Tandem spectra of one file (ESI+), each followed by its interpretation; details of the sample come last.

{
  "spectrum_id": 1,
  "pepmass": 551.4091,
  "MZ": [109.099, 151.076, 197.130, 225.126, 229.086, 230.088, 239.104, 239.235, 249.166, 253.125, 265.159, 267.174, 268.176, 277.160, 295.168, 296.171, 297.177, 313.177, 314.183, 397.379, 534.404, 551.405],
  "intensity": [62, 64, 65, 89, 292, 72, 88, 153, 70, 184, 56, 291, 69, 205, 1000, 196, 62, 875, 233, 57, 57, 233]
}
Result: Tentative composition C36H55O4+. (p = 0.84). Observed at 15.0 min.
Assigned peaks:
- 151.076 C9H11O2+
- 225.126 C16H17O+
- 229.086 C14H13O3+
- 239.104 C16H15O2+
- 239.235 C16H31O+
- 265.159 C19H21O+
- 267.174 C19H23O+
- 277.160 C20H21O+
- 295.168 C20H23O2+
- 313.177 C20H25O3+
- 397.379 C29H49+
- 551.405 C36H55O4+ precursor

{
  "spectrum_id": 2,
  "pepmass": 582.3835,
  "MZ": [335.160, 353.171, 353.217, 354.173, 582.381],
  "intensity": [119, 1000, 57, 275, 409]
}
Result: Ranked ion formulas (unconfirmed): C28H56NO11+, score 0.20. Observed at 13.2 min.

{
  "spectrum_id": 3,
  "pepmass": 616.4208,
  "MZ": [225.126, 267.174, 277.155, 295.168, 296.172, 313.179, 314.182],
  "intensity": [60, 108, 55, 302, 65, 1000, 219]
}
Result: Tentative composition C35H56N3O6+. What was isolated is the M+2 isotope of that ion. (p = 0.56). Observed at 13.0 min.

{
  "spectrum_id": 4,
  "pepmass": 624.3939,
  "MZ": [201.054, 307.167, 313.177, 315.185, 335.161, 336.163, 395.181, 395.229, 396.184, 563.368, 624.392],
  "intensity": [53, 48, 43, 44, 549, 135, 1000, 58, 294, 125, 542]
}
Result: Ranked ion formulas (unconfirmed): C34H60NO5P2+, score 0.15. Observed at 14.5 min.

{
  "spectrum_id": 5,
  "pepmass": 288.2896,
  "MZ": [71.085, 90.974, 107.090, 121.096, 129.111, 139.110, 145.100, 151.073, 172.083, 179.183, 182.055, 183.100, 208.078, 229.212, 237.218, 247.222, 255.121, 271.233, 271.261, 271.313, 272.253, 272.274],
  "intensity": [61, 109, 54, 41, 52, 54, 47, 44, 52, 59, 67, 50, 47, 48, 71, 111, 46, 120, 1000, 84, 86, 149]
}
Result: Tentative composition C17H38NO2+. (p = 0.87). Observed at 13.3 min.
Candidates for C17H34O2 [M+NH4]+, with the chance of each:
- 34% FA 17:0, CCCCCCCCCCCCCCCCC(=O)O
- 66% other
Assigned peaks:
- 71.085 C5H11+
- 139.110 C9H15O+
- 271.261 C17H35O2+

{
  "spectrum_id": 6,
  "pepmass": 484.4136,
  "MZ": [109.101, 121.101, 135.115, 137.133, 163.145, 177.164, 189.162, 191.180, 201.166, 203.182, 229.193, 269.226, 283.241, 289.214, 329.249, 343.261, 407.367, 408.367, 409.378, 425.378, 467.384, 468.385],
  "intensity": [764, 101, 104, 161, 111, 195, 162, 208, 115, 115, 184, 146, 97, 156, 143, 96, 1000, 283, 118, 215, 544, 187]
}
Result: Tentative composition C32H54NO2+. (p = 0.85). Observed at 14.0 min.
Assigned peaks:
- 109.101 C8H13+
- 121.101 C9H13+
- 135.115 C10H15+
- 137.133 C10H17+
- 177.164 C13H21+
- 189.162 C14H21+
- 191.180 C14H23+
- 229.193 C17H25+
- 269.226 C20H29+
- 283.241 C21H31+
- 289.214 C19H29O2+
- 329.249 C22H33O2+
- 343.261 C23H35O2+
- 407.367 C30H47+
- 409.378 C30H49+
- 425.378 C30H49O+
- 467.384 C32H51O2+

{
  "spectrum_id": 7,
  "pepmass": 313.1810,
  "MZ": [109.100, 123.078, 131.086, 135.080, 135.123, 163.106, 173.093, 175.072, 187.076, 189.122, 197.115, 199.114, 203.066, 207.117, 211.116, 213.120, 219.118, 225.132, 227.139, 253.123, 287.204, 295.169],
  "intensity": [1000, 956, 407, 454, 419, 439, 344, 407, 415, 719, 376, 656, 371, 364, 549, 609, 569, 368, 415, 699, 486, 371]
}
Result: Tentative composition C20H25O3+. Observed at 16.6 min.

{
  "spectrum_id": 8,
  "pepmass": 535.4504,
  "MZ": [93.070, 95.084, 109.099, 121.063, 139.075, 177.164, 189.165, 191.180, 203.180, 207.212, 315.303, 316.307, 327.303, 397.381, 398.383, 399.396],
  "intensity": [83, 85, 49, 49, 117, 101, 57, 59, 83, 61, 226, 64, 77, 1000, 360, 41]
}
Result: Ranked ion formulas (unconfirmed): C32H59N2O4+, score 0.18. Observed at 15.3 min.

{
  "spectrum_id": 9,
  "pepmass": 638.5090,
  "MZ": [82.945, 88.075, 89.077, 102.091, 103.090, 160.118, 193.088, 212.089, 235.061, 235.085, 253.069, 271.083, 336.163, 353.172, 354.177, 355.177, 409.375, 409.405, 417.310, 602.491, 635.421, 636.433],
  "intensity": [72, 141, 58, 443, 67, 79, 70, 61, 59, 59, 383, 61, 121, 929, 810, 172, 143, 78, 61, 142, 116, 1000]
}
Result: Neutral losses: 2 H2O to 602.491. Fragments with one fitting formula: 88.075 C4H10NO+. Observed at 15.2 min.

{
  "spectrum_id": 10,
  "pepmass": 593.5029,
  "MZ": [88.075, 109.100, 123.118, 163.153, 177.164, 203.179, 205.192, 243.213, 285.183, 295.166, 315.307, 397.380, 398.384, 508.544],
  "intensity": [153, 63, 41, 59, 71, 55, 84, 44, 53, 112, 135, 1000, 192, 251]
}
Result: Fragments with one fitting formula: 163.153 C6H19N4O+, 88.075 C4H10NO+. Observed at 16.0 min.

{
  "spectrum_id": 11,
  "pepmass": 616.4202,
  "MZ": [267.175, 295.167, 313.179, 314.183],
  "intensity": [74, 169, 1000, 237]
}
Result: Ranked ion formulas (unconfirmed): C31H58N3O9+, score 0.08. Observed at 13.9 min.

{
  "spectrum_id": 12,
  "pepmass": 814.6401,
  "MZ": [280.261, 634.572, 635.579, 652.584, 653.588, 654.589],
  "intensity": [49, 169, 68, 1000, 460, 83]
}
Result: Tentatively the lipid HexCer 40:2;O4 (C46H87NO10, [M+H]+). (p = 0.65). Observed at 16.0 min.
Assigned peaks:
- 280.261 C18H34NO+
- 634.572 C40H76NO4+
- 635.579 C44H75O2+
- 652.584 C40H78NO5+

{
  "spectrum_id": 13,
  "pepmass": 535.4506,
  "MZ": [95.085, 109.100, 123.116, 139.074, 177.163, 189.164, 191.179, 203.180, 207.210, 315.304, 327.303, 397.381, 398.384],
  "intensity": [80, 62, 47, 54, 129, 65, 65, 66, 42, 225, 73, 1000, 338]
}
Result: Ranked ion formulas (unconfirmed): C32H59N2O4+, score 0.08. Observed at 16.1 min.

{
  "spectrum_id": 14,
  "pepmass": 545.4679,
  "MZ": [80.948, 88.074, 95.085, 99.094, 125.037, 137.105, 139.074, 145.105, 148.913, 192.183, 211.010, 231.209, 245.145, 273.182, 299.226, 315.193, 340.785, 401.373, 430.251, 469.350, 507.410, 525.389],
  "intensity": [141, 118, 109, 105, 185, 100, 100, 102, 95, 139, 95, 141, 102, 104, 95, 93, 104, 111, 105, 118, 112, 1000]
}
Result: Ion formula C34H61N2O3+; adduct and structure open. This ion alone may not settle the call. Much of the strong signal is not assigned to this ion. Observed at 14.8 min.

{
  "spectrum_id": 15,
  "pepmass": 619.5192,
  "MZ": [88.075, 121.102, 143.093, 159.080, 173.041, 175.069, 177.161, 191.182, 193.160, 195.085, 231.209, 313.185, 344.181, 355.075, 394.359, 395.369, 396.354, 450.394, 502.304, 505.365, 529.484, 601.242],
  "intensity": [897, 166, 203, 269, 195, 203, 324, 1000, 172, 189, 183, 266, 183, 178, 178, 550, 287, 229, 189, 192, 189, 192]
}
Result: Fragments with one fitting formula: 121.102 C9H13+, 88.075 C4H10NO+. Observed at 16.4 min.

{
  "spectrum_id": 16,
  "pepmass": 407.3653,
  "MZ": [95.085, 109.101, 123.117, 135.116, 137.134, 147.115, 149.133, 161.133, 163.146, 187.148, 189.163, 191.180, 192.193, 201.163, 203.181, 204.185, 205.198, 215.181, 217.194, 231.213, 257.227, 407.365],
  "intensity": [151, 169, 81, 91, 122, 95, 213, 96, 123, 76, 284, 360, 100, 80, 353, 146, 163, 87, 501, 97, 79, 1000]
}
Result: Likely formula C30H50O2 ([M+H-2H2O]+, ion C30H47+). (p = 0.76). Observed at 14.3 min.
Assigned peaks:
- 95.085 C7H11+
- 109.101 C8H13+
- 123.117 C9H15+
- 135.116 C10H15+
- 137.134 C10H17+
- 147.115 C11H15+
- 149.133 C11H17+
- 161.133 C12H17+
- 163.146 C12H19+
- 187.148 C14H19+
- 189.163 C14H21+
- 191.180 C14H23+
- 201.163 C15H21+
- 203.181 C15H23+
- 215.181 C16H23+
- 217.194 C16H25+
- 231.213 C17H27+
- 257.227 C19H29+
- 407.365 C30H47+ precursor

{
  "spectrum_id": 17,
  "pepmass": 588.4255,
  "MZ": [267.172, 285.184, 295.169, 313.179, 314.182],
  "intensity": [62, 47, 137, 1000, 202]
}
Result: Tentative composition C35H58NO6+. This ion alone may not settle the call. (p = 0.61). Observed at 13.0 min.
Assigned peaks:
- 267.172 C19H23O+
- 285.184 C19H25O2+
- 295.169 C20H23O2+
- 313.179 C20H25O3+

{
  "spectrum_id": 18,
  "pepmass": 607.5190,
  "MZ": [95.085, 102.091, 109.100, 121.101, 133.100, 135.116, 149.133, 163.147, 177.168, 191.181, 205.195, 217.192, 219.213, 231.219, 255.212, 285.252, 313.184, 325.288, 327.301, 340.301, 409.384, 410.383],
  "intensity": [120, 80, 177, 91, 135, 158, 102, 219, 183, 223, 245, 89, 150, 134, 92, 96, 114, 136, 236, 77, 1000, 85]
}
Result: Fragments with one fitting formula: 149.133 C11H17+. Ranked ion formulas (unconfirmed): C40H67N2O2+, score 0.24. Observed at 15.8 min.

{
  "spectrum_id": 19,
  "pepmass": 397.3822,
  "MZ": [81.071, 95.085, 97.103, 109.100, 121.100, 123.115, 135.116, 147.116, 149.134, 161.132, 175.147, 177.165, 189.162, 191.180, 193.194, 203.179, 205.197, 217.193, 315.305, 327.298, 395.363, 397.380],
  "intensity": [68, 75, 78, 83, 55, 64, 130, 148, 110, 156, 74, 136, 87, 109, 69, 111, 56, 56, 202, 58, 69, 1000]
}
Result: Tentative composition C29H49+. (p = 0.90). Observed at 17.0 min.
Assigned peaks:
- 81.071 C6H9+
- 95.085 C7H11+
- 109.100 C8H13+
- 121.100 C9H13+
- 135.116 C10H15+
- 147.116 C11H15+
- 149.134 C11H17+
- 161.132 C12H17+
- 175.147 C13H19+
- 177.165 C13H21+
- 189.162 C14H21+
- 191.180 C14H23+
- 193.194 C14H25+
- 203.179 C15H23+
- 205.197 C15H25+
- 217.193 C16H25+
- 315.305 C23H39+
- 397.380 C29H49+ precursor

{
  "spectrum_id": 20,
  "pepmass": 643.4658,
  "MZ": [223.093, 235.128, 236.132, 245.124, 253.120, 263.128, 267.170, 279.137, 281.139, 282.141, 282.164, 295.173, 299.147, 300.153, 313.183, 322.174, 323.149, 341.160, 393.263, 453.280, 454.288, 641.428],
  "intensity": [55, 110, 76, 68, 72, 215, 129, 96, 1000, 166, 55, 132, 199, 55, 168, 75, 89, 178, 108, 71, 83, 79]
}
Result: Tentative composition C38H63N2O6+. This ion alone may not settle the call. (p = 0.74). Observed at 13.4 min.
Assigned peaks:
- 223.093 C7H15N2O6+
- 235.128 C9H19N2O5+
- 263.128 C15H19O4+
- 267.170 C14H23N2O3+
- 279.137 C19H19O2+
- 281.139 C15H21O5+
- 299.147 C15H23O6+
- 323.149 C17H23O6+
- 393.263 C23H37O5+

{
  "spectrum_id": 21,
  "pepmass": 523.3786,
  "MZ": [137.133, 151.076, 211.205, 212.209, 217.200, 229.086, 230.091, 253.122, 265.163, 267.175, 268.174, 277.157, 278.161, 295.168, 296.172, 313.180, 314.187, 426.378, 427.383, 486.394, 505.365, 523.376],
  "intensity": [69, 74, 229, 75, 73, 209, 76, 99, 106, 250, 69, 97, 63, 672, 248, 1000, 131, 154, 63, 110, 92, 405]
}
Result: Likely formula C32H52O4 ([M+Na]+, ion C32H52NaO4+). This scan alone may not settle the call. (p = 0.80). Observed at 13.1 min.
Assigned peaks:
- 137.133 C10H17+
- 151.076 C9H11O2+
- 211.205 C14H27O+
- 267.175 C19H23O+
- 295.168 C18H24NaO2+
- 505.365 C32H50NaO3+
- 523.376 C32H52NaO4+ precursor

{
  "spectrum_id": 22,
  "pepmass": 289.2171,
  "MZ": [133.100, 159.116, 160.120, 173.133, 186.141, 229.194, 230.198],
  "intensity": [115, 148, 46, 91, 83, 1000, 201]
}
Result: Likely formula C19H28O2 ([M+H]+, ion C19H29O2+). (p = 0.83). Observed at 14.0 min.
Assigned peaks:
- 133.100 C10H13+
- 159.116 C12H15+
- 173.133 C13H17+
- 229.194 C17H25+

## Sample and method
Organism: Euphorbia weberbaueri
Instrument: Maxis II q-TOF
Study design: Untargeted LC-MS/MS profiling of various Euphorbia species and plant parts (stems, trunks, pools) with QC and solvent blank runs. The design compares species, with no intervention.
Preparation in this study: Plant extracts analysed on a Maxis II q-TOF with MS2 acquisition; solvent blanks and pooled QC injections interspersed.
Data set: Various plant parts
